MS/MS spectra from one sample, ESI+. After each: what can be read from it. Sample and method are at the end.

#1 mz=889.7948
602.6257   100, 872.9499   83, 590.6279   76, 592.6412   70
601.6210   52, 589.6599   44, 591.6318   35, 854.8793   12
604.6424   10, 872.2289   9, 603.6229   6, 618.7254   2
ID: Tentative composition C55H105N2O6+. Another ion of the same compound would help confirm this. Retention time: 27.9 min.

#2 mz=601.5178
601.5191   100 (precursor), 95.0853   56 (C7H11+), 109.1011   39 (C8H13+), 121.1011   32 (C9H13+)
135.1169   29 (C10H15+), 123.1169   22 (C9H15+), 263.2371   19 (C18H31O+), 97.1009   17 (C7H13+)
107.0854   16 (C8H11+), 265.2527   16 (C18H33O+), 93.0696   16 (C7H9+), 149.1326   15 (C11H17+)
163.1481   11 (C12H19+), 133.1013   10 (C10H13+), 137.1325   10 (C10H17+), 147.1170   9 (C11H15+)
247.2420   9 (C18H31+), 111.1167   9 (C8H15+), 161.1324   8 (C12H17+), 175.1483   8 (C13H19+)
545.4926   7 (C36H65O3+), 245.2267   7 (C18H29+)
ID: Tentative composition C39H69O4+. Retention time: 27.9 min.

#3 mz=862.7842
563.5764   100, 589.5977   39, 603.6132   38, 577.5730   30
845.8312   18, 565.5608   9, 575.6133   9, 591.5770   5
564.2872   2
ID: Tentative composition C54H104NO6+. Retention time: 28.0 min.

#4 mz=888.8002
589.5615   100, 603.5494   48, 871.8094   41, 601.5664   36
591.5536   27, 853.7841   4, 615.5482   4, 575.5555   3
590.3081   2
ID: The ion is C56H106NO6+. This scan alone may not settle the call. Retention time: 28.0 min.

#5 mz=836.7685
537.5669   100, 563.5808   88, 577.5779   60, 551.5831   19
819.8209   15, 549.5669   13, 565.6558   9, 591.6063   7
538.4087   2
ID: The ion is C52H102NO6+. This scan alone may not settle the call. Retention time: 28.0 min.

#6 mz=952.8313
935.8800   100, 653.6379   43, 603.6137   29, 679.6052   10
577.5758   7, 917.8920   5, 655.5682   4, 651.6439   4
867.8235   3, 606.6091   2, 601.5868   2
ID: Tentative composition C61H110NO6+. This scan alone may not settle the call. Some main peaks are unassigned, so the spectrum may be mixed. Retention time: 28.0 min.

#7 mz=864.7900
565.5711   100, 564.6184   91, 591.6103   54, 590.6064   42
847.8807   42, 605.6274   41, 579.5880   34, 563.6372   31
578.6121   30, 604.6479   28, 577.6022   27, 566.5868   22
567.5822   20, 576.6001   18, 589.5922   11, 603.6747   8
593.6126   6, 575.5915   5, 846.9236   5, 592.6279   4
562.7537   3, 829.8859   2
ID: Tentative composition C54H104NO6+. The selected precursor is its M+2 isotope peak. Retention time: 28.0 min.

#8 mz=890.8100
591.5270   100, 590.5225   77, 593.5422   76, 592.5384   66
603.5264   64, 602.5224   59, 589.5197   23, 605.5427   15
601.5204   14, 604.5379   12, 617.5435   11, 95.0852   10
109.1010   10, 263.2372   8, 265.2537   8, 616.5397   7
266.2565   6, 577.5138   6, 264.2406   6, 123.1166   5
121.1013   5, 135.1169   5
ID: Tentative composition C56H106NO6+. The selected precursor is its M+2 isotope peak. Retention time: 28.1 min.

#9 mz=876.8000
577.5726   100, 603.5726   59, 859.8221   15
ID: Tentative composition C55H106NO6+. This scan alone may not settle the call. Retention time: 28.2 min.

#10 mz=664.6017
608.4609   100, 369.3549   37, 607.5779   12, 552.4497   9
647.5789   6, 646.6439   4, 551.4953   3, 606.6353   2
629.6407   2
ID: Tentative composition C45H78NO2+. Some main peaks are unassigned, so the spectrum may be mixed. Retention time: 28.2 min.

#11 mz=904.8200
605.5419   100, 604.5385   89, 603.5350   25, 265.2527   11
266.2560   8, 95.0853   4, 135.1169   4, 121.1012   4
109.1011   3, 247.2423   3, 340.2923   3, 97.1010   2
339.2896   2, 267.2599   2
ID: Tentative composition C57H108NO6+. The selected precursor is its M+2 isotope peak. Retention time: 28.2 min.

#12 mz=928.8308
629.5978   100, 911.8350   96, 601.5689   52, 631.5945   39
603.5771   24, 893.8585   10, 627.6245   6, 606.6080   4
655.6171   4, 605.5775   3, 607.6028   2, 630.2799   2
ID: The ion is C59H110NO6+. This scan alone may not settle the call. Retention time: 28.3 min.

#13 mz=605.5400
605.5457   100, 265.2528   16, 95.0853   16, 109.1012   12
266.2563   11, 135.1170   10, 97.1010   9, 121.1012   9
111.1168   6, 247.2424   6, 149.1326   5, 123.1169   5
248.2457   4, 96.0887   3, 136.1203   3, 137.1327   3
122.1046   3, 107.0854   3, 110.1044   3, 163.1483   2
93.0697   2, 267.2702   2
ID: Small ions: 163.1483 C12H19+, 149.1326 C11H17+, 137.1327 C10H17+, 135.1170 C10H15+, 123.1169 C9H15+, 121.1012 C9H13+, 111.1168 C8H15+, 109.1012 C8H13+, 107.0854 C8H11+, 97.1010 C7H13+, 95.0853 C7H11+, 93.0697 C7H9+. Candidate ion formulas, none certain: C41H69N2O+ 0.14. Retention time: 28.3 min.

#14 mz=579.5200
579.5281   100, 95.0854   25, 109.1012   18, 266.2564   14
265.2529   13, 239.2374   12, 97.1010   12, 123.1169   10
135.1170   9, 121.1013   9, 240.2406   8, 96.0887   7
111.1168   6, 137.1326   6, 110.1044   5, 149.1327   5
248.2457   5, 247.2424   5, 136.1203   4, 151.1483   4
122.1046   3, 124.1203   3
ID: Small ions: 151.1483 C11H19+, 149.1327 C11H17+, 137.1326 C10H17+, 135.1170 C10H15+, 123.1169 C9H15+, 121.1013 C9H13+, 111.1168 C8H15+, 109.1012 C8H13+, 97.1010 C7H13+, 95.0854 C7H11+. Retention time: 28.3 min.

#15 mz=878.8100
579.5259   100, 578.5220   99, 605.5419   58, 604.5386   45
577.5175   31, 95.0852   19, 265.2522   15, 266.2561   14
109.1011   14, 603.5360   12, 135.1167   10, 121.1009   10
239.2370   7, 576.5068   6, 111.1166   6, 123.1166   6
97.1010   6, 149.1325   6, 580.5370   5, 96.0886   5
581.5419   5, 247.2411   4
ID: Tentative composition C55H106NO6+. The selected precursor is its M+2 isotope peak. Retention time: 28.3 min.

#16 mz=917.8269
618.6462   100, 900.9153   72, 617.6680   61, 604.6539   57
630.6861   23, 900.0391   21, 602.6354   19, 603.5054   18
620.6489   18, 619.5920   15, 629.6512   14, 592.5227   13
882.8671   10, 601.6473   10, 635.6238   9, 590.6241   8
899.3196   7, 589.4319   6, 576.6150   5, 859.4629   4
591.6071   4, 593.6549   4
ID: Tentative composition C57H109N2O6+. Another ion of the same compound would help confirm this. Retention time: 28.4 min.

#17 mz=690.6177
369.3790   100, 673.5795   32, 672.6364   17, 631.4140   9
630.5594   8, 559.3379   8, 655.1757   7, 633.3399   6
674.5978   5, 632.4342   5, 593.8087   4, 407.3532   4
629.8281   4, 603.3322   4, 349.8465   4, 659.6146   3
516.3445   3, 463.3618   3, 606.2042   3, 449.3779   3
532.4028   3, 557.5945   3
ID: Tentative composition C47H80NO2+. Retention time: 28.4 min.

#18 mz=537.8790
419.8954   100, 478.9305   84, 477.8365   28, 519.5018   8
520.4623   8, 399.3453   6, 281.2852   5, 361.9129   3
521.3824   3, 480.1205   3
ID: Reads as inorganic or metal-containing ion. This scan alone may not settle the call. Retention time: 28.5 min.

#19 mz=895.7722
613.6126   100 (C39H81O4+), 625.6310   63, 639.6350   13, 614.5721   11
599.5970   9 (C38H79O4+), 591.6689   7, 626.6246   6, 603.6168   5
611.6327   4
ID: Ion C56H104NaO6+, likely [M+Na]+ of C56H104O6; structure open. This scan alone may not settle the call. Retention time: 28.5 min.

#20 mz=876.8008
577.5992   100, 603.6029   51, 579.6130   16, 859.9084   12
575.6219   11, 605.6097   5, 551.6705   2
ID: Tentative composition C55H106NO6+. This scan alone may not settle the call. Retention time: 28.5 min.

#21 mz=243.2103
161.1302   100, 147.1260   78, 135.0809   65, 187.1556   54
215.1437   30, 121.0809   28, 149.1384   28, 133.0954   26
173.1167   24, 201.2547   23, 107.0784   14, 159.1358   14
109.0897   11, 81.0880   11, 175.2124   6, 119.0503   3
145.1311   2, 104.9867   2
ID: The ion is C18H27+. This scan alone may not settle the call. Some main peaks are unassigned, so the spectrum may be mixed. Retention time: 28.6 min.

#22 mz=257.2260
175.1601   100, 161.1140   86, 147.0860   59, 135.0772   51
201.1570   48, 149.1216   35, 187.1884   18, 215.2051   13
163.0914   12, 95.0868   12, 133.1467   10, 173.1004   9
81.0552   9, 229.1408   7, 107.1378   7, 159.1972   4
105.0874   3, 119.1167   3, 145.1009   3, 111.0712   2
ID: The ion is C19H29+. This scan alone may not settle the call. Some main peaks are unassigned, so the spectrum may be mixed. Retention time: 28.6 min.

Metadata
Sample origin: Homo sapiens
MS platform: LTQ Velos ETD
Clinical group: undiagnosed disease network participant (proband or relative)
Method: LC-MS/MS lipidomics, positive mode
Material: blood plasma
Study: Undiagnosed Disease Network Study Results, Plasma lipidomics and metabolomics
